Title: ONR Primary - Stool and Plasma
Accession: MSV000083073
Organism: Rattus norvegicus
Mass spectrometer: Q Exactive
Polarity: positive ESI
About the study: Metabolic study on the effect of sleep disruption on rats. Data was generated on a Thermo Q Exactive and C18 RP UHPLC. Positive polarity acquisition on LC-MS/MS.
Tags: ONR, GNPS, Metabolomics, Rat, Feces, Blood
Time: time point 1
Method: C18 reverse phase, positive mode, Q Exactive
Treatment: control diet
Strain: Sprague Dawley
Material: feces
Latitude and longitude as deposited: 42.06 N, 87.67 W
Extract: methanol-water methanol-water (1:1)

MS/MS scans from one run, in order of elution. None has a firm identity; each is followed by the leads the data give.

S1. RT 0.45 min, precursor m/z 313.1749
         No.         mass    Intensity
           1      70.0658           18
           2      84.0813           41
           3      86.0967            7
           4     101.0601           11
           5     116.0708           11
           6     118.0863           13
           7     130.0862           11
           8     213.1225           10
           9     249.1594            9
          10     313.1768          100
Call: Losses from the precursor: CH2O2 + H2O to 249.1594. Tentative formulas, best first: C15H25N2O5+ (score 0.86, explains 83%). If right, neutral C15H24N2O5, [M+H]+. Under C15H25N2O5+: main product ions: 249.1594 C14H21N2O2+, 130.0862 C6H12NO2+, 118.0863 C5H12NO2+, 116.0708 C5H10NO2+, 101.0601 C5H9O2+, 86.0967 C5H12N+, 84.0813 C5H10N+, 70.0658 C4H8N+. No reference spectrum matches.

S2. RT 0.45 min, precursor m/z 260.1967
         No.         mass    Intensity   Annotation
           1      70.0657           11     C4H8N+
           2      84.0813          100    C5H10N+
           3      86.0969           85    C5H12N+
           4     116.0708           10  C5H10NO2+
           5     129.1023           39  C6H13N2O+
           6     130.0864           29  C6H12NO2+
           7     146.0923           12 C5H12N3O2+
           8     147.1128           40 C6H15N2O2+
           9     148.0604           10
          10     260.1966           22 C12H26N3O3+ precursor
Call: C12H26N3O3+; most likely C12H25N3O3 as [M+H]+. No structure assigned. Likely class: Carboxylic acids and derivatives. (p = 0.94).
Ranked candidates for C12H25N3O3 [M+H]+: isoleucyl-lysine, CCC(C)C(N)C(=O)NC(CCCCN)C(=O)O: 0.20; leucyllysine, CC(C)CC(N)C(=O)NC(CCCCN)C(=O)O: 0.12; none of these: 0.68

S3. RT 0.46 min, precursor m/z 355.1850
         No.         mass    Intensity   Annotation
           1      70.0658           11     C4H8N+
           2      84.0813           26    C5H10N+
           3      88.1126            3    C5H14N+
           4     110.0713            5
           5     116.0707            5  C5H10NO2+
           6     130.0863            9  C6H12NO2+
           7     225.1233            4 C11H17N2O3+
           8     311.1966            3 C16H27N2O4+
           9     337.1760            9 C17H25N2O5+
          10     355.1870          100 C17H27N2O6+ precursor
Call: C17H27N2O6+; most likely C17H26N2O6 as [M+H]+. No structure assigned. Likely class: Carboxylic acids and derivatives. (p = 0.75)

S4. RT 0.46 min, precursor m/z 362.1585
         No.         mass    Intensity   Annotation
           1      70.0658            7     C4H8N+
           2      84.0813           20    C5H10N+
           3      86.0970           14    C5H12N+
           4     101.0601            8    C5H9O2+
           5     129.1023            7
           6     187.1448            8
           7     202.0862            7 C12H12NO2+
           8     262.1073           12 C14H16NO4+
           9     301.1306           27 C17H19NO4+•
          10     362.1599          100 C19H24NO6+ precursor
Call: Ion formula probably C19H24NO6+. This scan alone may not settle the call. (p = 0.73)

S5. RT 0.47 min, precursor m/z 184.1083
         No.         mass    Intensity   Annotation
           1      70.0659            8     C4H8N+
           2      84.0813           21    C5H10N+
           3      86.0970           25    C5H12N+
           4      98.0717            9    C4H8N3+
           5     137.0710            7   C7H9N2O+
           6     138.0552           11   C7H8NO2+
           7     148.0391           13
           8     166.0498           53
           9     166.0975          100  C8H12N3O+
          10     184.1084           82 C8H14N3O2+ precursor
Call: C8H14N3O2+; most likely C8H13N3O2 as [M+H]+. No structure assigned. (p = 0.75)

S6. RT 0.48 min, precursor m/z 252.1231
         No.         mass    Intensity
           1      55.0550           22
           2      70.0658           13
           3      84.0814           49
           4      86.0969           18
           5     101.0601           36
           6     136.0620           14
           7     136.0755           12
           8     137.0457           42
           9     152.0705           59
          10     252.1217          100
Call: Small ions: 136.0620 C5H6N5+, 101.0601 C5H9O2+, 86.0969 C5H12N+, 84.0814 C5H10N+, 70.0658 C4H8N+, 55.0550 C4H7+. Formula: undetermined. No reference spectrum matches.

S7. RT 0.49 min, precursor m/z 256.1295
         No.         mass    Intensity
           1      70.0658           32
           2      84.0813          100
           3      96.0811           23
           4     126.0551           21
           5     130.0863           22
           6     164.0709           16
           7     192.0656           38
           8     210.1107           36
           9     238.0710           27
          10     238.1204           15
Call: Losses from the precursor: H2O to 238.1204. Small ions: 126.0551 C6H8NO2+, 96.0811 C6H10N+, 84.0813 C5H10N+, 70.0658 C4H8N+. Formula: undetermined. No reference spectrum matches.

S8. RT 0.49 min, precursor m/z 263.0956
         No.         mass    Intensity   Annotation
           1      70.0659            6     C4H8N+
           2      84.0449            3    C4H6NO+
           3      84.0813           23    C5H10N+
           4      86.0969            5
           5     115.0215            3    C5H7OS+
           6     120.0808            3    C8H10N+
           7     130.0863            3
           8     136.0756            3   C8H10NO+
           9     232.0778            7 C11H12N4S+•
          10     263.0961          100 C12H15N4OS+ precursor
Call: [M+H]+ of C12H14N4OS, probably Thiochrome, CC1=C(CCO)SC2=Nc3nc(C)ncc3CN21. This scan alone may not settle the call. (p = 0.87).
Ranked candidates for C12H14N4OS [M+H]+: Thiochrome, CC1=C(CCO)SC2=Nc3nc(C)ncc3CN21: 0.87; none of these: 0.13

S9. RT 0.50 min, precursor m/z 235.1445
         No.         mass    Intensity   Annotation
           1      55.0550           21      C4H7+
           2      70.0658           18     C4H8N+
           3      84.0814           35    C5H10N+
           4      98.0605           33    C5H8NO+
           5     101.0601           36    C5H9O2+
           6     135.0916           47   C8H11N2+
           7     136.0757           15   C8H10NO+
           8     176.0714           18 C10H10NO2+
           9     190.0868           35 C11H12NO2+
          10     235.1440          100 C13H19N2O2+ precursor
Call: Ion formula probably C13H19N2O2+. This spectrum alone may not be enough to confirm it. (p = 0.79)

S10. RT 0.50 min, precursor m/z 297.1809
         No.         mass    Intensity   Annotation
           1      70.0658            8     C4H8N+
           2      84.0813           22    C5H10N+
           3     101.0601            5    C5H9O2+
           4     120.0809           11    C8H10N+
           5     130.0863            7  C6H12NO2+
           6     192.1017           14 C11H14NO2+
           7     197.1285            7 C10H17N2O2+
           8     234.1133            5 C13H16NO3+
           9     280.1161            5
          10     297.1808          100 C15H25N2O4+ precursor
Call: Ion formula probably C15H25N2O4+. (p = 0.53)

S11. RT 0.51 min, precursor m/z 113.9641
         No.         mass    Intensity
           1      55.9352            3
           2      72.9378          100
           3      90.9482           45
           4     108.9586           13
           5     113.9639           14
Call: Probably not a sample metabolite as such: iron adduct ion, FeC2H4NO+. (p = 0.97)

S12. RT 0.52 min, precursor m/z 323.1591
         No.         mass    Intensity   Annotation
           1      60.0562           12
           2      70.0658           35     C4H8N+
           3      72.0814           16    C4H10N+
           4      84.0814           72    C5H10N+
           5      86.0969           20    C5H12N+
           6     116.0708           18  C5H10NO2+
           7     129.1018           11  C6H13N2O+
           8     130.0866           22  C6H12NO2+
           9     223.1068           11
          10     323.1596          100 C16H23N2O5+ precursor
Call: Ion formula probably C16H23N2O5+. This ion alone may not settle the call. (p = 0.52)

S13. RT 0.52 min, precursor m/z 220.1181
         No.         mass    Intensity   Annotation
           1      60.0452           15    C2H6NO+
           2      86.0969           13    C5H12N+
           3      90.0554          100   C3H8NO2+
           4     116.0344           16 C4H6NO3+ (*C(=O)NCCC(=O)O)
           5     124.0758           12   C7H10NO+
           6     146.0811           20 C6H12NO3+ (*NC(=O)C(O)C(C)(C)CO)
           7     184.0968           22  C9H14NO3+
           8     202.1074           31  C9H16NO4+
           9     202.1436           46
          10     220.1178           28 C9H18NO5+ precursor
Call: [M+H]+ of C9H17NO5, probably pantothenic acid, CC(C)(CO)C(O)C(=O)NCCC(=O)O. (p = 0.84).
Ranked candidates for C9H17NO5 [M+H]+: pantothenic acid, CC(C)(CO)C(O)C(=O)NCCC(=O)O: 0.84; none of these: 0.16

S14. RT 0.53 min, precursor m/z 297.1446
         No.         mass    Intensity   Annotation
           1      70.0658           10     C4H8N+
           2      84.0813           32    C5H10N+
           3     120.0808           15    C8H10N+
           4     130.0865           11  C6H12NO2+
           5     192.1015           40 C11H14NO2+
           6     210.1125            9 C11H16NO3+
           7     234.1119           11 C13H16NO3+
           8     255.1326            8
           9     262.1064            9
          10     297.1447          100 C14H21N2O5+ precursor
Call: C14H21N2O5+; most likely C14H20N2O5 as [M+H]+. No structure assigned. Likely class: Carboxylic acids and derivatives. This scan alone may not settle the call. (p = 0.80).
Ranked candidates for C14H20N2O5 [M+H]+: CC(=O)NC(CCCCn1cc(O)c(=O)cc1C)C(=O)O (in silico): 0.07; CC(=O)NC(CCCCn1ccc(=O)c(O)c1C)C(=O)O (in silico): 0.03; none of these: 0.90

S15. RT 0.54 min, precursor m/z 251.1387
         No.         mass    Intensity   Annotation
           1      70.0658           87     C4H8N+
           2      84.0813           96    C5H10N+
           3     101.0603           44    C5H9O2+
           4     124.0760           52   C7H10NO+
           5     136.0755           27   C8H10NO+
           6     153.1022           34  C8H13N2O+
           7     166.0864           27  C9H12NO2+
           8     176.1070           57  C11H14NO+
           9     207.1127           39 C11H15N2O2+
          10     235.1436          100
Call: Ion formula probably C13H19N2O3+. (p = 0.53)

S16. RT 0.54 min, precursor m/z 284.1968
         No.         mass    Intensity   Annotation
           1      70.0658           27     C4H8N+
           2      84.0813           64    C5H10N+
           3     110.0716           13    C5H8N3+
           4     177.1382           20  C11H17N2+
           5     221.1279           16 C12H17N2O2+
           6     230.1647           14  C14H20N3+
           7     238.1551           12 C12H20N3O2+
           8     249.1595           13 C14H21N2O2+
           9     267.1691           26
          10     284.1959          100 C14H26N3O3+ precursor
Call: Ion formula probably C14H26N3O3+. This scan alone may not settle the call. (p = 0.75)

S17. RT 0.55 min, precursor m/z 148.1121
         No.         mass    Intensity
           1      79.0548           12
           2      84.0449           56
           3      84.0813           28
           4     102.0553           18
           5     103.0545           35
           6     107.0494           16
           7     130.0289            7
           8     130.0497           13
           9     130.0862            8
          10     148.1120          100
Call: Ion formula probably C10H14N+. This spectrum alone may not be enough to confirm it.

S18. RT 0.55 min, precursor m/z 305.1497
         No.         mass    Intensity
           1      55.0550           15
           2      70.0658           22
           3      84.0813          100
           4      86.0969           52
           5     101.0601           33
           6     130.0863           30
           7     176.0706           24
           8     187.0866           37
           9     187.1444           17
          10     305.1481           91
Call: Tentative formulas, best first: C16H21N2O4+ (score 0.59, explains 88%). If right, neutral C16H20N2O4, [M+H]+. Under C16H21N2O4+: fragments: 187.0866 C11H11N2O+, 176.0706 C10H10NO2+, 130.0863 C6H12NO2+, 101.0601 C5H9O2+, 86.0969 C5H12N+, 84.0813 C5H10N+, 70.0658 C4H8N+, 55.0550 C4H7+. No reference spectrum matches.

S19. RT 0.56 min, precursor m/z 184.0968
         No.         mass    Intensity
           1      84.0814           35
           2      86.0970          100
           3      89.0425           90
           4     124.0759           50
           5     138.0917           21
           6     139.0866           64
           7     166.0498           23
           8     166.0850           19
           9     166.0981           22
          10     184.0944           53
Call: Losses from the precursor: CH2O2 to 138.0917, C2H4O2 to 124.0759. Small ions: 138.0917 C8H12NO+, 124.0759 C7H10NO+, 86.0970 C5H12N+, 84.0814 C5H10N+. Formula: undetermined. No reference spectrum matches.

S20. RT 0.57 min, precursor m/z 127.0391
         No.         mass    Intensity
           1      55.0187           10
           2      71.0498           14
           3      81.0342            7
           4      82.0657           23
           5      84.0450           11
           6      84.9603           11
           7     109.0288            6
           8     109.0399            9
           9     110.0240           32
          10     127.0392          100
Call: Losses from the precursor: H2O to 109.0288, CH2O2 to 81.0342. Small ions: 109.0288 C6H5O2+, 81.0342 C5H5O+, 71.0498 C4H7O+, 55.0187 C3H3O+. Formula: undetermined. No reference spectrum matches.

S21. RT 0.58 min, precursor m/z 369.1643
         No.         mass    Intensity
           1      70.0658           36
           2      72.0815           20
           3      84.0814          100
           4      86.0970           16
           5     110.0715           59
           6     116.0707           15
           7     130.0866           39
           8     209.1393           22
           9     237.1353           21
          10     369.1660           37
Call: Small ions: 130.0866 C6H12NO2+, 116.0707 C5H10NO2+, 110.0715 C5H8N3+, 86.0970 C5H12N+, 84.0814 C5H10N+, 72.0815 C4H10N+, 70.0658 C4H8N+. Formula: undetermined. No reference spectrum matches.

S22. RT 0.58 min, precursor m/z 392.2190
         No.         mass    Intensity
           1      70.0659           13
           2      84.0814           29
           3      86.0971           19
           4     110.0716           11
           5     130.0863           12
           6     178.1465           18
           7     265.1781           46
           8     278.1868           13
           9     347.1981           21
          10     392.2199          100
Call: Losses from the precursor: CH3NO to 347.1981. Small ions: 110.0716 C5H8N3+, 86.0971 C5H12N+, 84.0814 C5H10N+, 70.0659 C4H8N+. Formula: undetermined. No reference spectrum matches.

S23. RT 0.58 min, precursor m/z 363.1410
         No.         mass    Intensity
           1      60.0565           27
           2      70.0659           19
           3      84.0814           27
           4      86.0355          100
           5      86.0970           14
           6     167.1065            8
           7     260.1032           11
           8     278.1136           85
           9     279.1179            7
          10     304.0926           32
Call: Small ions: 86.0970 C5H12N+, 84.0814 C5H10N+, 70.0659 C4H8N+. Formula: undetermined. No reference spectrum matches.

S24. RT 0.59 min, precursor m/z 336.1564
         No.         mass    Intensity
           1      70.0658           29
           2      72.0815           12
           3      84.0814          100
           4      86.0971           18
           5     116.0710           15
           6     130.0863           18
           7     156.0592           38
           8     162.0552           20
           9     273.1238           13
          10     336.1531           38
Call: Small ions: 116.0710 C5H10NO2+, 86.0971 C5H12N+, 84.0814 C5H10N+, 72.0815 C4H10N+, 70.0658 C4H8N+. Formula: undetermined. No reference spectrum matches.

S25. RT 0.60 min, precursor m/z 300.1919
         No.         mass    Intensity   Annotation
           1      70.0658           85     C4H8N+
           2      72.0815           21    C4H10N+
           3      84.0813          100    C5H10N+
           4      86.0970           46    C5H12N+
           5      89.0422           33
           6     126.0917           60   C7H12NO+
           7     152.0706           16  C8H10NO2+
           8     154.0862           98  C8H12NO2+
           9     183.1498           18 C10H19N2O+
          10     187.1078           23 C8H15N2O3+
Call: Ion formula probably C14H26N3O4+. (p = 0.69)

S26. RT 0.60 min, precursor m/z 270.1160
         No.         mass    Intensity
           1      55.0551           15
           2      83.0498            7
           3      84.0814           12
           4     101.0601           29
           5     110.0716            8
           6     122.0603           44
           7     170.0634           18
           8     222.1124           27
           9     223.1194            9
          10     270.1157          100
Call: Losses from the precursor: CH4S to 222.1124. Tentative formulas, best first: C13H20NO3S+ (score 0.55, explains 76%). If right, neutral C13H19NO3S, [M+H]+. Under C13H20NO3S+: assigned ions: 222.1124 C12H16NO3+, 170.0634 C8H12NOS+, 122.0603 C7H8NO+, 101.0601 C5H9O2+, 84.0814 C5H10N+, 83.0498 C5H7O+, 55.0551 C4H7+. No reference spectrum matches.

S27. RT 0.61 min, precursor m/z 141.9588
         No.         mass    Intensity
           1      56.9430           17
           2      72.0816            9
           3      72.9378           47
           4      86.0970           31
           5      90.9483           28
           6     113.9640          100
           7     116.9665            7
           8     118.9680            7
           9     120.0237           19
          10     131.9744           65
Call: Likely inorganic or metal-containing ion. (p = 0.80)

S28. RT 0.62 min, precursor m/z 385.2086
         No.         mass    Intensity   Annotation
           1      72.0815           55    C4H10N+
           2      84.0814           36    C5H10N+
           3     114.0917          100   C6H12NO+
           4     142.0863           18  C7H12NO2+
           5     180.1133           18  C9H14N3O+
           6     198.1238           72 C9H16N3O2+
           7     244.1291           88 C10H18N3O4+
           8     339.2010           25
           9     357.2499           25
          10     385.2074           42 C17H29N4O6+ precursor
Call: Ion formula probably C17H29N4O6+. This ion alone may not settle the call. (p = 0.64)

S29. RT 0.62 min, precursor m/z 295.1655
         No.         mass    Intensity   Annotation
           1      70.0658            9     C4H8N+
           2      84.0814           41    C5H10N+
           3      86.0968           11    C5H12N+
           4     101.0600           18    C5H9O2+
           5     120.0811           30    C8H10N+
           6     130.0865           20  C6H12NO2+
           7     177.1026            9 C10H13N2O+
           8     195.1130            7 C10H15N2O2+
           9     277.1555            8 C15H21N2O3+
          10     295.1654          100 C15H23N2O4+ precursor
Call: C15H23N2O4+; most likely C15H22N2O4 as [M+H]+. No structure assigned. (p = 0.71).
Ranked candidates for C15H22N2O4 [M+H]+: NCCCCC(NC(Cc1ccccc1)C(=O)O)C(=O)O: 0.12; none of these: 0.88

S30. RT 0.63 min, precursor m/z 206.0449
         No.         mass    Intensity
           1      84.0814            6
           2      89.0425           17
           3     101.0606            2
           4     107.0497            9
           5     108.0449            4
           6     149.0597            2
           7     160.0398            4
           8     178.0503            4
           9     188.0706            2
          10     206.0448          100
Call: Ion formula probably C10H8NO4+. This scan alone may not settle the call.

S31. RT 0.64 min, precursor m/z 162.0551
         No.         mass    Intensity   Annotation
           1      84.0813            3
           2      84.9603            2
           3     116.0498            3     C8H6N+
           4     116.9665            1
           5     134.0601            4    C8H8NO+
           6     135.0432            1
           7     139.9824            3
           8     144.0445           13    C9H6NO+
           9     146.0959            1
          10     162.0550          100 C9H8NO2+ precursor
Call: C9H8NO2+; most likely C9H7NO2 as [M+H]+. No structure assigned. (p = 0.88)

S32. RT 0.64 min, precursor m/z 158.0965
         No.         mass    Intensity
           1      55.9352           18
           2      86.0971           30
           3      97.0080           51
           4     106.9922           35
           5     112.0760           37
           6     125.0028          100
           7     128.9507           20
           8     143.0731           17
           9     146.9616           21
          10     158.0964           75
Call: Ion formula probably C11H12N+. This ion alone may not settle the call.

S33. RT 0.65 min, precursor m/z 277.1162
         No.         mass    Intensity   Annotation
           1      70.0658            9     C4H8N+
           2      72.0816            9    C4H10N+
           3      84.0814           26    C5H10N+
           4      86.0971           30    C5H12N+
           5     118.0499            7   C4H8NO3+
           6     130.0866            7  C6H12NO2+
           7     132.1024            7  C6H14NO2+
           8     232.0943           55 C11H15NNaO3+
           9     259.1075            7
          10     277.1158          100 C12H18N2NaO4+ precursor
Call: C12H18N2NaO4+; most likely C12H18N2O4 as [M+Na]+. No structure assigned. Likely class: Carboxylic acids and derivatives. This scan alone may not settle the call. (p = 0.81)

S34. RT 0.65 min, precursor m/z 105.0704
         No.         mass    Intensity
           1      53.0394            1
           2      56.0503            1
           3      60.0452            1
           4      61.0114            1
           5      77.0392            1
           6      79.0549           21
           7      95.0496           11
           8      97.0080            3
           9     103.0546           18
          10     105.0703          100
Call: Composition C8H9+; not identified further.
